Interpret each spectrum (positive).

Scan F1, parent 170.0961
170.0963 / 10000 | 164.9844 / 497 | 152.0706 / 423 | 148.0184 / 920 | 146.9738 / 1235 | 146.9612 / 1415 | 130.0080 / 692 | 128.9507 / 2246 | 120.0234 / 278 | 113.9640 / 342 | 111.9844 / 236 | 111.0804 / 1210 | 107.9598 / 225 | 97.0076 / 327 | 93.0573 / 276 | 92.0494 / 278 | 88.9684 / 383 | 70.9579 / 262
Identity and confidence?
Ion formula probably C12H12N+. RT 158 s.

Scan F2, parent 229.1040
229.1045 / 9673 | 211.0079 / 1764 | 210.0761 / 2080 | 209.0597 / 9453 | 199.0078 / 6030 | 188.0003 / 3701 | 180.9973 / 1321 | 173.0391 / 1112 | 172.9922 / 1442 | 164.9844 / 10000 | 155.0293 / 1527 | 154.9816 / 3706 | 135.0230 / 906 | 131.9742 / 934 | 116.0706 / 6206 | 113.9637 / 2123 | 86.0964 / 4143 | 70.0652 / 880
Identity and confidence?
Fragments with one fitting formula: 86.0964 C5H12N+, 70.0652 C4H8N+. Commonly read as 86.0964 (leucine or isoleucine immonium), though other structures fit. No confident formula. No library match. RT 158 s.

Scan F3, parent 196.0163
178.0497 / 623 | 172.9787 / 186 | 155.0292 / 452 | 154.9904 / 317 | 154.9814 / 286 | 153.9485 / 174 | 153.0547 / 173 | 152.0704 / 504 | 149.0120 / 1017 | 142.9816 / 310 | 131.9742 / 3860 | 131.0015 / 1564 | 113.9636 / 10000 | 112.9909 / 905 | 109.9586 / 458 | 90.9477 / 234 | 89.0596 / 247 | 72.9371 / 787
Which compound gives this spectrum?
Reads as inorganic or metal-containing ion. Confidence 0.80. RT 159 s.

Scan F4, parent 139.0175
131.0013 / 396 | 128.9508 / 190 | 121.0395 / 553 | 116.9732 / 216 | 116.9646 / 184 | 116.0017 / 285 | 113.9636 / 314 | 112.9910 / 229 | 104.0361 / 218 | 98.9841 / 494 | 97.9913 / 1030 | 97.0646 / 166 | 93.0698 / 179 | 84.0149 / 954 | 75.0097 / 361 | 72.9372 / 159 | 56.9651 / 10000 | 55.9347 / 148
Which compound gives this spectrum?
Probably not a sample metabolite as such: calcium adduct ion, CaC4H7N2O+. Confidence 0.92. RT 160 s.

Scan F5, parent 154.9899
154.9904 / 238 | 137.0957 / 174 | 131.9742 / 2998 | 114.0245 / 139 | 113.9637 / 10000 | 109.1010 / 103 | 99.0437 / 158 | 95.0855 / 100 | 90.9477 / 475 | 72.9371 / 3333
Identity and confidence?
Reads as inorganic or metal-containing ion. Confidence 0.80. RT 160 s.

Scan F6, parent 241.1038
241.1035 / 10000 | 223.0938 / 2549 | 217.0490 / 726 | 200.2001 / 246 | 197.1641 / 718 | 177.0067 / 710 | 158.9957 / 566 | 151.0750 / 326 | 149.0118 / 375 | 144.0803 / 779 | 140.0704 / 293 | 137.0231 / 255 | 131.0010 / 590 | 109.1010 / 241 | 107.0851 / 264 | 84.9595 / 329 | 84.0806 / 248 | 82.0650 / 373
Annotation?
Ion formula probably C10H18NaO5+. This spectrum alone may not be enough to confirm it. RT 161 s.

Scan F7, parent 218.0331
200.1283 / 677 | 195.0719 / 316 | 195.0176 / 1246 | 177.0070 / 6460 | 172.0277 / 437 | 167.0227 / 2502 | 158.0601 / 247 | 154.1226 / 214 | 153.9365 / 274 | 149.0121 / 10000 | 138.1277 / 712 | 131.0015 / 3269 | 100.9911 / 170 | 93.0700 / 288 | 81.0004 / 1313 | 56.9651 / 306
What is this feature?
Reads as metal adduct ion. Confidence 0.84. RT 162 s.

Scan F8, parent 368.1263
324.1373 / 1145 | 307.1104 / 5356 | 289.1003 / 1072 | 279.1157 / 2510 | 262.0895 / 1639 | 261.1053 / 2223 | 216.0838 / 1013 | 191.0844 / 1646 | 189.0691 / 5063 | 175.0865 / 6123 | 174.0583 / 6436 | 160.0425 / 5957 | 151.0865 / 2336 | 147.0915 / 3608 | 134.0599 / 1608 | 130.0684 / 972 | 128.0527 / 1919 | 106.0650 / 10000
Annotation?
[M+H]+ of C16H21N3O5S; a weak lead is CC1(C)SC(C(NC(=O)C(N)c2ccccc2)C(=O)O)NC1C(=O)O or something close to it. Class: Carboxylic acids and derivatives. Confidence 0.60. RT 163 s.
Possible structures for C16H21N3O5S [M+H]+ (probability): CC1(C)SC(C(NC(=O)C(N)c2ccccc2)C(=O)O)NC1C(=O)O (0.60); something else (0.40)
Fragment ions: 106.0650 = C7H8N+; 128.0527 = C6H10NS+; 130.0684 = C6H12NS+; 134.0599 = C8H8NO+; 147.0915 = C9H11N2+; 151.0865 = C8H11N2O+; 160.0425 = C6H10NO2S+; 174.0583 = C7H12NO2S+; 175.0865 = C10H11N2O+; 191.0844 = C7H15N2O2S+; 216.0838 = C13H14NS+; 261.1053 = C14H17N2OS+; 262.0895 = C14H16NO2S+; 279.1157 = C14H19N2O2S+ (C2H3NO3 lost); 289.1003 = C15H17N2O2S+ (CH5NO3 lost); 307.1104 = C15H19N2O3S+ (CH3NO2 lost); 324.1373 = C15H22N3O3S+ (CO2 lost)

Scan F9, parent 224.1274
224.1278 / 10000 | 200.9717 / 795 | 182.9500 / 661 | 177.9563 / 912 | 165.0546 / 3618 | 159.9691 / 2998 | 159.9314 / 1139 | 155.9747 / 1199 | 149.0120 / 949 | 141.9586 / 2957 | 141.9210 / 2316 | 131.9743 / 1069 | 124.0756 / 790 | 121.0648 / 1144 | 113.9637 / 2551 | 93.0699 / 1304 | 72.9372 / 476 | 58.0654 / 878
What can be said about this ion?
Ion formula probably C12H18NO3+. This scan alone may not settle the call. RT 163 s.

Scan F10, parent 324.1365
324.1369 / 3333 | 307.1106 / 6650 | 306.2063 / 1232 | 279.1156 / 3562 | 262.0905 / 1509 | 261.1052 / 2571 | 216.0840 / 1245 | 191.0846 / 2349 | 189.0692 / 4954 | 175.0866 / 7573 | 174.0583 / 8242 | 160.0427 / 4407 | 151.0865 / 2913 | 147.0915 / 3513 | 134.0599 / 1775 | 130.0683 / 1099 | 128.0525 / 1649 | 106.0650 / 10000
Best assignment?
[M+H]+ of C15H21N3O3S, probably CC1(C)SC(CNC(=O)C(N)c2ccccc2)NC1C(=O)O. Class: Carboxylic acids and derivatives. Confidence 0.71. RT 164 s.
Possible structures for C15H21N3O3S [M+H]+ (probability): CC1(C)SC(CNC(=O)C(N)c2ccccc2)NC1C(=O)O (0.71); something else (0.29)
Fragment ions: 106.0650 = C7H8N+ (*C(N)c1ccccc1); 128.0525 = C6H10NS+; 130.0683 = C6H12NS+; 134.0599 = C8H8NO+ (*C(=O)C(N)c1ccccc1); 147.0915 = C9H11N2+; 151.0865 = C8H11N2O+ (*NC(=O)C(N)c1ccccc1); 160.0427 = C6H10NO2S+ (*C1NC(C(=O)O)C(C)(C)S1); 174.0583 = C7H12NO2S+ (*CC1NC(C(=O)O)C(C)(C)S1); 175.0866 = C10H11N2O+; 189.0692 = C7H13N2O2S+ (*NCC1NC(C(=O)O)C(C)(C)S1); 191.0846 = C7H15N2O2S+ (*NCC1NC(C(=O)O)C(C)(C)S1); 216.0840 = C13H14NS+; 261.1052 = C14H17N2OS+ (CH5NO2 lost); 262.0905 = C14H16NO2S+ (CH6N2O lost); 279.1156 = C14H19N2O2S+ (CH3NO lost); 307.1106 = C15H19N2O3S+ (NH3 lost); 324.1369 = C15H22N3O3S+ precursor

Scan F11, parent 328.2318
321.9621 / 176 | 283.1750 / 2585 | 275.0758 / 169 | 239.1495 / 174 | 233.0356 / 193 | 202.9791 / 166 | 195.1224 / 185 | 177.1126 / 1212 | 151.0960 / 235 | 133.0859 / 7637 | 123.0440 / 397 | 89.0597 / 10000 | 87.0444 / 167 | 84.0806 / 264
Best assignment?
Tentatively CCOCCOCCOCCOCCOCCOCCO (C14H30O7, [M+NH4]+). Confidence 0.62. RT 165 s.
Possible structures for C14H30O7 [M+NH4]+ (probability): CCOCCOCCOCCOCCOCCOCCO (0.62); something else (0.38)
Fragment ions: 89.0597 = C4H9O2+; 133.0859 = C6H13O3+; 177.1126 = C8H17O4+; 283.1750 = C12H27O7+ (C2H7N lost)

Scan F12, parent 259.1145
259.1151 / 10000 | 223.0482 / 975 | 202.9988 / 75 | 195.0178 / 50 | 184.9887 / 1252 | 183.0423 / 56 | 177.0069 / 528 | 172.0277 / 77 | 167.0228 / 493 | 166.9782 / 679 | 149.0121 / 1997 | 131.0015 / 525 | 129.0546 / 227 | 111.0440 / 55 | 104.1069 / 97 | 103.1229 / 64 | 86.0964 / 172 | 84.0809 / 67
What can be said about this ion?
Ion formula probably C10H20NaO6+. Another ion of the same compound would help confirm this. RT 166 s.

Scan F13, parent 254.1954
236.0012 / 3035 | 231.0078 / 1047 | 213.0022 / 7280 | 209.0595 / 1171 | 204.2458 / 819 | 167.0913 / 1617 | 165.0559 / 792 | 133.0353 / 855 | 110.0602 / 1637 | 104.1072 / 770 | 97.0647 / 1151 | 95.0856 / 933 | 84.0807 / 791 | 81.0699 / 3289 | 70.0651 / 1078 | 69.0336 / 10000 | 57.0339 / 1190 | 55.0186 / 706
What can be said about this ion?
Fragments with one fitting formula: 167.0913 C6H15O5+, 104.1072 C5H14NO+, 95.0856 C7H11+, 84.0807 C5H10N+, 81.0699 C6H9+, 70.0651 C4H8N+. No confident formula. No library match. RT 167 s.

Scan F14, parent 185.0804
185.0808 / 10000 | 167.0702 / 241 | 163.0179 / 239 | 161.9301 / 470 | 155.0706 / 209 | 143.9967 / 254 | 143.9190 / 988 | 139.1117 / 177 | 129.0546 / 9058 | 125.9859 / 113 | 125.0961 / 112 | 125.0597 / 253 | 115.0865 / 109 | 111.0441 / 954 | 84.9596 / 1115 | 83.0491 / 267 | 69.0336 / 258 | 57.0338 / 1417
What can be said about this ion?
Ion C9H13O4+, likely [M+H]+ of C9H12O4; structure open. Confidence 0.86. RT 167 s.
Possible structures for C9H12O4 [M+H]+ (probability): (2,5-dimethyl-4-oxofuran-3-yl) propanoate, CCC(=O)OC1=C(C)OC(C)C1=O (0.44); Annularin H, CCC(=O)CC1OC(=O)C=C1OC (0.06); CC1=C(OCC2CO2)C(=O)C(C)O1 (in silico) (0.03); something else (0.47)
Fragment ions: 57.0338 = C3H5O+; 111.0441 = C6H7O2+ (C3H6O2 lost); 129.0546 = C6H9O3+ (C3H4O lost); 185.0808 = C9H13O4+ precursor

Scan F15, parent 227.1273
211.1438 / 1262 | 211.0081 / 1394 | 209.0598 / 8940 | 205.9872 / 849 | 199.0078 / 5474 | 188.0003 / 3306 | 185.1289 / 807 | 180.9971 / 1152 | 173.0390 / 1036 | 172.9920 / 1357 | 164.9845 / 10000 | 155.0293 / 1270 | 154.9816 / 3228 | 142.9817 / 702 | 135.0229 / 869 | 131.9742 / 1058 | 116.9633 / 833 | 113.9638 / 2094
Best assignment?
Ion formula probably C12H19O4+. This scan alone may not settle the call. Much of the strong signal is not assigned to this ion. RT 168 s.

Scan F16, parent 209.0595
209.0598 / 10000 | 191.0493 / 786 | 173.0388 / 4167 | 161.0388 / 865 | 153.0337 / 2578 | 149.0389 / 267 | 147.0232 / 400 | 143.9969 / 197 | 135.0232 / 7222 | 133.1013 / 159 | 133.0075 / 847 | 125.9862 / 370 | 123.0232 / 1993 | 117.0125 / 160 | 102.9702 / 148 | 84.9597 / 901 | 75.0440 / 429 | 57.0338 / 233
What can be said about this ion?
Neutral losses: H2O to 191.0493, 2 H2O to 173.0388. Fragments with one fitting formula: 75.0440 C3H7O2+. Formula candidates: C14H9O2+ 0.78. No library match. RT 168 s.

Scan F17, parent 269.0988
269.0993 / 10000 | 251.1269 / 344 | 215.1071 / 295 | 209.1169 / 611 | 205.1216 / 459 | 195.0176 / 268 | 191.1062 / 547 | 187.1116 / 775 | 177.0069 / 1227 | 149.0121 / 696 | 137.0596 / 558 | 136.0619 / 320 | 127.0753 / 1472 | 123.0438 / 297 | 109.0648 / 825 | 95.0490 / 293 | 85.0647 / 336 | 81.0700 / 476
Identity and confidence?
Ion formula probably C11H18NaO6+. Another ion of the same compound would help confirm this. RT 168 s.

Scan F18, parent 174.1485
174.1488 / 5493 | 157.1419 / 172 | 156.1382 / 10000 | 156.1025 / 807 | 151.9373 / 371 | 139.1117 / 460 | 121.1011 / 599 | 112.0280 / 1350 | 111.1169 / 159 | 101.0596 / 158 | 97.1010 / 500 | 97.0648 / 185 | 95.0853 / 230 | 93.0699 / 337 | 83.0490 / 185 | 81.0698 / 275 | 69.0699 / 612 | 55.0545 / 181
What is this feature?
Tentatively 9-aminononanoic acid, NCCCCCCCCC(=O)O (C9H19NO2, [M+H]+). Confidence 0.67. RT 172 s.
Possible structures for C9H19NO2 [M+H]+ (probability): 9-aminononanoic acid, NCCCCCCCCC(=O)O (0.67); something else (0.33)
Fragment ions: 69.0699 = C5H9+; 97.1010 = C7H13+ (C2H7NO2 lost); 121.1011 = C9H13+ (2 H2O + NH3 lost); 139.1117 = C9H15O+ (H2O + NH3 lost); 156.1382 = C9H18NO+ (H2O lost); 174.1488 = C9H20NO2+ precursor

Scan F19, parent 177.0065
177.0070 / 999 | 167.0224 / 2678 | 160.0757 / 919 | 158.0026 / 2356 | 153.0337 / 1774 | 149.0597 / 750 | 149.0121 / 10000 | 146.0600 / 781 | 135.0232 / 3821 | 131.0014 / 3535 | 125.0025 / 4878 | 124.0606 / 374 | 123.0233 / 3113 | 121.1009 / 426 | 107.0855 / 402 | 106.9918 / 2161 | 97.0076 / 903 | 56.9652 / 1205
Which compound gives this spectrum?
Probably not a sample metabolite as such: calcium adduct ion, CaC5H8NO2Na+. Confidence 0.93. RT 173 s.

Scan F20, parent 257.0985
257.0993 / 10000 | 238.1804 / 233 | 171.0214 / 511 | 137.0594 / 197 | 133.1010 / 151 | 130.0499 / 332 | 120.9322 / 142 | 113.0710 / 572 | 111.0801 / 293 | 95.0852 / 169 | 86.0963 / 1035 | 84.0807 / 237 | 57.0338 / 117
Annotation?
Fragments with one fitting formula: 133.1010 C10H13+, 111.0801 C7H11O+, 95.0852 C7H11+, 57.0338 C3H5O+. No confident formula. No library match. RT 173 s.

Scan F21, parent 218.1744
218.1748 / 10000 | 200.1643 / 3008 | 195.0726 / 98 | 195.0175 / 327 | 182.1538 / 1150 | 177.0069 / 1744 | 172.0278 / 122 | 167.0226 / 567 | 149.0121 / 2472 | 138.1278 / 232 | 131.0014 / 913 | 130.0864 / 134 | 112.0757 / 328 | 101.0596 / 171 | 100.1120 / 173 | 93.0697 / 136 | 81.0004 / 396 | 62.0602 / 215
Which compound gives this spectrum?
Tentatively 9-(2-hydroxyethylamino)nonanoic acid, O=C(O)CCCCCCCCNCCO (C11H23NO3, [M+H]+). RT 173 s.

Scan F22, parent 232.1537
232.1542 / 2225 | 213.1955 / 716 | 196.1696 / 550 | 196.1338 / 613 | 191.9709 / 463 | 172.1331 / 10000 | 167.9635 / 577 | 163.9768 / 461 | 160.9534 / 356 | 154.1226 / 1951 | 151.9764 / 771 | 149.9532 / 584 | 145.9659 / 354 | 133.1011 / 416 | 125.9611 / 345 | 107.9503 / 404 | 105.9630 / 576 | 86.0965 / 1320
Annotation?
The ion is C11H22NO4+. This scan alone may not settle the call. Confidence 0.92. RT 174 s.
Fragment ions: 86.0965 = C5H12N+; 133.1011 = C10H13+ (CH9NO4 lost); 154.1226 = C9H16NO+ (C2H6O3 lost); 172.1331 = C9H18NO2+ (C2H4O2 lost); 196.1338 = C11H18NO2+ (2 H2O lost); 232.1542 = C11H22NO4+ precursor

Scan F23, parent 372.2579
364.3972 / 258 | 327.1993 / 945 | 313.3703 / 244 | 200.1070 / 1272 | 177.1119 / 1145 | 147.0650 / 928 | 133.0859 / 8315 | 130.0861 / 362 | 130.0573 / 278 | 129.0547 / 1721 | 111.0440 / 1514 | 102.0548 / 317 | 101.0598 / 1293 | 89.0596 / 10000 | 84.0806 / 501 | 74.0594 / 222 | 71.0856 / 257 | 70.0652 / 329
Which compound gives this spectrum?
Ion C16H38NO8+, likely [M+NH4]+ of C16H34O8; structure open. This scan alone may not settle the call. Confidence 0.92. RT 174 s.
Possible structures for C16H34O8 [M+NH4]+ (probability): CCOCCOCCOCCOCCOCCOCCOCCO (0.29); something else (0.71)
Fragment ions: 89.0596 = C4H9O2+; 101.0598 = C5H9O2+; 111.0440 = C6H7O2+; 129.0547 = C6H9O3+; 133.0859 = C6H13O3+; 147.0650 = C6H11O4+; 177.1119 = C8H17O4+

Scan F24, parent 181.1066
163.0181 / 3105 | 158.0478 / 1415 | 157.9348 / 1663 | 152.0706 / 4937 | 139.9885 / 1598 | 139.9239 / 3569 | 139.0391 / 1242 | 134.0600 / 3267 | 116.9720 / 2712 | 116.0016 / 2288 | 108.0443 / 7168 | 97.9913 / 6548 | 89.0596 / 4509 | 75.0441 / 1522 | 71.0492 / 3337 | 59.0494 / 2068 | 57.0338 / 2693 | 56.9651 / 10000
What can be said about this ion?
Ion C7H17O5+, likely [M+H]+ of C7H16O5; structure open. Much of the strong signal is not assigned to this ion. RT 175 s.

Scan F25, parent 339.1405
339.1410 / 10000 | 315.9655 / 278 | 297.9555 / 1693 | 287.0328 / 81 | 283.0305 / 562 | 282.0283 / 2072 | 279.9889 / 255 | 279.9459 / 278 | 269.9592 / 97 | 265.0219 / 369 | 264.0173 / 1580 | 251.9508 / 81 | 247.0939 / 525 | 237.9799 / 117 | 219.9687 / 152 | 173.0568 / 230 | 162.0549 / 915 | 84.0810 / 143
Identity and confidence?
The ion is C15H24NaO7+. Another ion of the same compound would help confirm this. RT 175 s.

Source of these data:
Sample origin: Elephas maximus
MS platform: Q Exactive
Preparation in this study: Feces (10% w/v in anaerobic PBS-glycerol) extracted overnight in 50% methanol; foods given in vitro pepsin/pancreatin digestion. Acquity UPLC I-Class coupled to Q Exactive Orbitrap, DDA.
Material: feces
Method: LC-MS/MS, Q Exactive, DDA
Extract: 50% methanol
Data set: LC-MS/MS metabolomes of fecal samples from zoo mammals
